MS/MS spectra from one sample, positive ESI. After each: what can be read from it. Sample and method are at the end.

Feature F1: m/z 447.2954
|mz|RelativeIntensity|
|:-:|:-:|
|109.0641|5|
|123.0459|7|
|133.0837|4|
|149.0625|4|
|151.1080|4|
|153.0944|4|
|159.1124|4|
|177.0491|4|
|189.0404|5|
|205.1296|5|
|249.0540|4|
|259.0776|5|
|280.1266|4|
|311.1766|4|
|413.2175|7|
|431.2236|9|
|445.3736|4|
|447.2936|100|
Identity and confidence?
Best ion formula, uncertain: C21H44NaO8+. This ion alone may not settle the call. Observed at 4.1 min.

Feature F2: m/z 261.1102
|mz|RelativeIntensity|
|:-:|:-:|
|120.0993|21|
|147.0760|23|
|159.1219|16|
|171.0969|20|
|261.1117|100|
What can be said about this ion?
Best ion formula, uncertain: C13H18NaO4+. A better scan would help confirm this. Observed at 4.1 min.

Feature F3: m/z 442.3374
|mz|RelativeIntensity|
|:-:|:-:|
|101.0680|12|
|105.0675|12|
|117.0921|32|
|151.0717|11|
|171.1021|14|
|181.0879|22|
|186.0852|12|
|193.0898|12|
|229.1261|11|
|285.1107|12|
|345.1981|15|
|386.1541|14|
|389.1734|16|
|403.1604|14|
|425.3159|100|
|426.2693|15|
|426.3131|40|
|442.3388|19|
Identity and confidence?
Composition C21H48NO8+; not identified further. A better scan would help confirm this. Observed at 4.1 min.

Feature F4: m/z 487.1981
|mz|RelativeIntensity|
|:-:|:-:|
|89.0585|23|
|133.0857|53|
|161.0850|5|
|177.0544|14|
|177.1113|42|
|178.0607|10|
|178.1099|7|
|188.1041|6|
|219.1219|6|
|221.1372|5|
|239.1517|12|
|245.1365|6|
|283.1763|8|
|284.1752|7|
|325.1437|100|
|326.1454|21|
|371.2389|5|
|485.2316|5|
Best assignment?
Precursor loses C6H10O5 to 325.1437. Small ions: 89.0585 C4H9O2+. Commonly read as 89.0585 (polyethylene glycol unit), though other structures fit. No confident formula. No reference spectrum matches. Observed at 4.1 min.

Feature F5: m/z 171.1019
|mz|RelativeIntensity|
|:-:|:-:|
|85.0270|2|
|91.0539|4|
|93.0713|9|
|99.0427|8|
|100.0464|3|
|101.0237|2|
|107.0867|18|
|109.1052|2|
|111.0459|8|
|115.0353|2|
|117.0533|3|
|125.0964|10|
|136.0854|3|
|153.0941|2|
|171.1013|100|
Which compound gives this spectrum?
Precursor loses CH2O2 to 125.0964, CH2O2 + H2O to 107.0867. Composition C9H15O3+; not identified further. A better scan would help confirm this. Observed at 4.2 min.

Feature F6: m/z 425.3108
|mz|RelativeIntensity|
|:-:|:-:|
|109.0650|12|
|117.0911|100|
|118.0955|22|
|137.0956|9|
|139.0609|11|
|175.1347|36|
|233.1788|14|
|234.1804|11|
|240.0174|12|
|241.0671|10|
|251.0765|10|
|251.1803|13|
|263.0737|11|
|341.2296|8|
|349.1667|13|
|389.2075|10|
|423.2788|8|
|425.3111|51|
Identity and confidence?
Tentatively PPG (7), CC(O)COC(C)COC(C)COC(C)COC(C)COC(C)COC(C)CO (C21H44O8, [M+H]+). Observed at 4.2 min.

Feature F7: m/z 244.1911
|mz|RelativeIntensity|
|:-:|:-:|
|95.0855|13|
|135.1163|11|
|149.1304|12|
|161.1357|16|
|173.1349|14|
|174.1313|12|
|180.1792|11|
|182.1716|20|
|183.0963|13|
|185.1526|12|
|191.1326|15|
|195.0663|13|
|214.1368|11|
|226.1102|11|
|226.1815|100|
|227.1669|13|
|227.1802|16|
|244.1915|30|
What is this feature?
Precursor loses H2O to 226.1815. Tentatively N-Undecanoylglycine, CCCCCCCCCCC(=O)NCC(=O)O or a related isomer (C13H25NO3, [M+H]+). Observed at 4.2 min.

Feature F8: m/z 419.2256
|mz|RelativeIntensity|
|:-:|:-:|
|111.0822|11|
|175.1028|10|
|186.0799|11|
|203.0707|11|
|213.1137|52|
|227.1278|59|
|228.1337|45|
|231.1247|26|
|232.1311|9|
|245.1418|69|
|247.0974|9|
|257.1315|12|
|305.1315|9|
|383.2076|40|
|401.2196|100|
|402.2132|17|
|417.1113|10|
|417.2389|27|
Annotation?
Best ion formula, uncertain: C20H35O9+. Observed at 4.2 min.

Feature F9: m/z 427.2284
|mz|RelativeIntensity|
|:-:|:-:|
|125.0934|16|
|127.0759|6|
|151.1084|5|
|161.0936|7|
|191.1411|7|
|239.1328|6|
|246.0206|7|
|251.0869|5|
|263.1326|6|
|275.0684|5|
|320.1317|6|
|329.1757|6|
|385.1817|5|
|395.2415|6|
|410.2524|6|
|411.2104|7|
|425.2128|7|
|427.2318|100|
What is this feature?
Precursor loses C3H6 to 385.1817. Small ions: 127.0759 C7H11O2+. No confident formula. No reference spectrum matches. Observed at 4.3 min.

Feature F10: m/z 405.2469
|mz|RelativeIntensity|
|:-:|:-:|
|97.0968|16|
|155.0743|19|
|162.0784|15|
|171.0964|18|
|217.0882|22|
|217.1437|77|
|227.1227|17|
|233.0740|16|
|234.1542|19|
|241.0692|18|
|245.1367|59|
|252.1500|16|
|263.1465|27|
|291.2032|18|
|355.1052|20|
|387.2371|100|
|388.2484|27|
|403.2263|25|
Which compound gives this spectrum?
Precursor loses H2O to 387.2371. Best ion formula, uncertain: C21H35F2O5+. A better scan would help confirm this. Observed at 4.3 min.

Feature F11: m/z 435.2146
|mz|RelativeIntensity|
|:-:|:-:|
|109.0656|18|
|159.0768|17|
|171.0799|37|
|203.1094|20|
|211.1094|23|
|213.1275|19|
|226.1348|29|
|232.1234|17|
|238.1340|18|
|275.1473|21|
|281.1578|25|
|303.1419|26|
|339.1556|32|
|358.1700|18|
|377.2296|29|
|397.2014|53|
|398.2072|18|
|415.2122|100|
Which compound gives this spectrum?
Likely Triamcinolone acetonide, CC1(C)OC2CC3C4CCC5=CC(=O)C=CC5(C)C4(F)C(O)CC3(C)C2(C(=O)CO)O1 or a close isomer (C24H31FO6, [M+H]+). Observed at 4.3 min.
Possible structures for C24H31FO6 [M+H]+ (probability): Triamcinolone acetonide, CC1(C)OC2CC3C4CCC5=CC(=O)C=CC5(C)C4(F)C(O)CC3(C)C2(C(=O)CO)O1, p=0.26; other, p=0.74

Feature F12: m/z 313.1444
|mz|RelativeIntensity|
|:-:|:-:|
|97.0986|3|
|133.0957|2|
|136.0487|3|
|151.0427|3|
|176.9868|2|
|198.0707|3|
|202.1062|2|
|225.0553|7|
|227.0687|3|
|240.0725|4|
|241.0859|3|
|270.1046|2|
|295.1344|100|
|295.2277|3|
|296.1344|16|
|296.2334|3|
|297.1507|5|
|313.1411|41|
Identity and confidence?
Precursor loses H2O to 295.1344. Best ion formula, uncertain: C19H21O4+. Observed at 4.3 min.

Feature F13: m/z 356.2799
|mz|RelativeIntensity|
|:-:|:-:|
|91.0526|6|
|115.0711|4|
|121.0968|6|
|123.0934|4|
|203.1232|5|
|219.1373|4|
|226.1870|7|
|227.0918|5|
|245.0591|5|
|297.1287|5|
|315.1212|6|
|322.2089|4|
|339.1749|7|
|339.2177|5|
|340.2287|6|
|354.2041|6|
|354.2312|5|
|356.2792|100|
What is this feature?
Best ion formula, uncertain: C20H38NO4+. A better scan would help confirm this. Observed at 4.3 min.

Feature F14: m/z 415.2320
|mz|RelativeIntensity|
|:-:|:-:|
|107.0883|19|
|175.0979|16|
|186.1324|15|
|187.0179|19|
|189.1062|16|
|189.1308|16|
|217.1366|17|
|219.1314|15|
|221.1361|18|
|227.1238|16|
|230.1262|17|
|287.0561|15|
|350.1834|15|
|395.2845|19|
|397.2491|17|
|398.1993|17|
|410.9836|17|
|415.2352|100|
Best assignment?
Best ion formula, uncertain: C21H35O8+. A better scan would help confirm this. Some main peaks are unassigned, so the spectrum may be mixed. Observed at 4.4 min.

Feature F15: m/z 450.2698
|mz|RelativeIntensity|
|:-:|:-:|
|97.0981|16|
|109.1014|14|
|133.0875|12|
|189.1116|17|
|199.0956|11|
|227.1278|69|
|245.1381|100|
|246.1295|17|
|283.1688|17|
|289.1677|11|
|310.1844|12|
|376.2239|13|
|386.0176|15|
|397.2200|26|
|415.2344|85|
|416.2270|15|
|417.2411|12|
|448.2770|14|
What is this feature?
Precursor loses H2O + NH3 to 415.2344. Best ion formula, uncertain: C21H40NO9+. Observed at 4.4 min.

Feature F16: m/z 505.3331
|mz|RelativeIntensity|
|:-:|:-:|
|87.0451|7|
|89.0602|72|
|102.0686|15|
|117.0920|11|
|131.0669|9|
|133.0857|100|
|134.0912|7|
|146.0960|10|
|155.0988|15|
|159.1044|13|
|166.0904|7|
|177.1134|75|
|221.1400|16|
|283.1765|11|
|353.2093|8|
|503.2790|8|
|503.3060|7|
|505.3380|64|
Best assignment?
Best ion formula, uncertain: C24H50NaO9+. This ion alone may not settle the call. Observed at 4.4 min.

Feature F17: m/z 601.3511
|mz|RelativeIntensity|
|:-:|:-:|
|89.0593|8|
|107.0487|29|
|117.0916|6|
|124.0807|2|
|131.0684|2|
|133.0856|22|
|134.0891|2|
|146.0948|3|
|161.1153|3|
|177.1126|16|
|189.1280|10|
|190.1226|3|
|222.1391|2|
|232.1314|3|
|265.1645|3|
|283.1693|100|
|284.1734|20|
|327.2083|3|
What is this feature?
Best ion formula, uncertain: C38H49O6+. Observed at 4.5 min.

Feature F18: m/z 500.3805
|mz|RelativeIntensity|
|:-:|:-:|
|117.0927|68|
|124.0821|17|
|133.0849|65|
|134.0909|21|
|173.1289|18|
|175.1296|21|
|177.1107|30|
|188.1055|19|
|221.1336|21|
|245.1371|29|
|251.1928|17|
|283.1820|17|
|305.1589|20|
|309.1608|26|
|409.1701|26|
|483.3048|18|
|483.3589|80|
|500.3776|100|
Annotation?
Composition C24H54NO9+; not identified further. A better scan would help confirm this. Observed at 4.5 min.

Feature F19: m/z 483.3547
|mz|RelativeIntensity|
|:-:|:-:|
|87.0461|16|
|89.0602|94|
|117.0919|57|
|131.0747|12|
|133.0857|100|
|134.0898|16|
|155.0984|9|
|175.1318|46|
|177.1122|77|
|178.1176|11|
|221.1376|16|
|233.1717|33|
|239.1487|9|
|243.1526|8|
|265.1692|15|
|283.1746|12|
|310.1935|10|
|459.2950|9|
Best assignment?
Best ion formula, uncertain: C24H51O9+. A better scan would help confirm this. Observed at 4.5 min.
Possible structures for C24H50O9 [M+H]+ (probability): CCCCCCCCOCCOCCOCCOCCOCCOCCOCCOCCO, p=0.11; other, p=0.89

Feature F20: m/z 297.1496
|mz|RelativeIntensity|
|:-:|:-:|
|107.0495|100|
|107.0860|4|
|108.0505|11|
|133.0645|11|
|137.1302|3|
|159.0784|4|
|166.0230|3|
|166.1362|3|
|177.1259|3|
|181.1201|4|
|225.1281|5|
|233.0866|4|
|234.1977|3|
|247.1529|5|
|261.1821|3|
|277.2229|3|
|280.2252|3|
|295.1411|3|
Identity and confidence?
Ion C19H21O3+, likely [M+H]+ of C19H20O3; structure open. A better scan would help confirm this. Observed at 4.5 min.
Possible structures for C19H20O3 [M+H]+ (probability): Platyphyllenone, O=C(C=CCCc1ccc(O)cc1)CCc1ccc(O)cc1, p=0.15; other, p=0.85

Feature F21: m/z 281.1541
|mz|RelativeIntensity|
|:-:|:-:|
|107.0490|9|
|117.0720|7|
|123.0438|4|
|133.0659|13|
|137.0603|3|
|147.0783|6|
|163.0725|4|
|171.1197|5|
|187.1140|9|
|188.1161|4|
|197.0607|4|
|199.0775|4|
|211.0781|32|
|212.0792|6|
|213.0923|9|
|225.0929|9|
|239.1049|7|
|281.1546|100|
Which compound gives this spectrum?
Precursor loses C4H8 to 225.0929, C5H8 to 213.0923. Composition C19H21O2+; not identified further. A better scan would help confirm this. Observed at 4.6 min.

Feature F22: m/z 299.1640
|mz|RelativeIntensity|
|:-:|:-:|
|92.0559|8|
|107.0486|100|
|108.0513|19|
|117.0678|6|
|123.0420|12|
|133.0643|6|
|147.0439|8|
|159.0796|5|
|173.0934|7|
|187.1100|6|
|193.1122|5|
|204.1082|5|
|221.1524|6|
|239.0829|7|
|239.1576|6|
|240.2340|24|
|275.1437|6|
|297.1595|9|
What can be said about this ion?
Ion C19H23O3+, likely [M+H]+ of C19H22O3; structure open. Observed at 4.7 min.
Possible structures for C19H22O3 [M+H]+ (probability): 1,7-bis(4-hydroxyphenyl)heptan-3-one, O=C(CCCCc1ccc(O)cc1)CCc1ccc(O)cc1, p=0.16; other, p=0.84

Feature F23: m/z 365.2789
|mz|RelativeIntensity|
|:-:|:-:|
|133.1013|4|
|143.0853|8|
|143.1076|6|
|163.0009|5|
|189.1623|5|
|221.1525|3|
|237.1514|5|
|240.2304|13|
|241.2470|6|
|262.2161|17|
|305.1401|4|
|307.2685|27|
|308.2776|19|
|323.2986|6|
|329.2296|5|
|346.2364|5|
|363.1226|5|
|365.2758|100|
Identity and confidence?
Best ion formula, uncertain: C19H38N2NaO3+. A better scan would help confirm this. Observed at 4.7 min.

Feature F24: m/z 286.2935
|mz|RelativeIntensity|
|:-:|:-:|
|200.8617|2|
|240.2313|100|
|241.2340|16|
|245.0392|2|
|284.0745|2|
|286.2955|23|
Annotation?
Best ion formula, uncertain: C17H37N2O+. What was isolated is the M+1 isotope of that ion. Observed at 4.7 min.

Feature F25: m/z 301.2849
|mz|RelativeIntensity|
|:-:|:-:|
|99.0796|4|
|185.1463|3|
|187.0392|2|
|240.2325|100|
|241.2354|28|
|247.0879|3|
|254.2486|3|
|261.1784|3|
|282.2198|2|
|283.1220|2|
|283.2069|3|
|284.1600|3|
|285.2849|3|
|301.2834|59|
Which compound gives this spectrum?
Ion C17H37N2O2+, likely [M+H]+ of C17H36N2O2; structure open. A better scan would help confirm this. Observed at 4.8 min.
Possible structures for C17H36N2O2 [M+H]+ (probability): lauramidopropyl dimethylamine oxide, CCCCCCCCCCCC(=O)NCCC[N+](C)(C)[O-], p=0.45; other, p=0.55

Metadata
Species: Homo sapiens
Instrument: maXis
Preparation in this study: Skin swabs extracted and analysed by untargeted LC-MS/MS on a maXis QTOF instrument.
Material: skin swab
Clinical group: psoriasis
Title: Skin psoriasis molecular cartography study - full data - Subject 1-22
Tags: Skin, Psoriasis
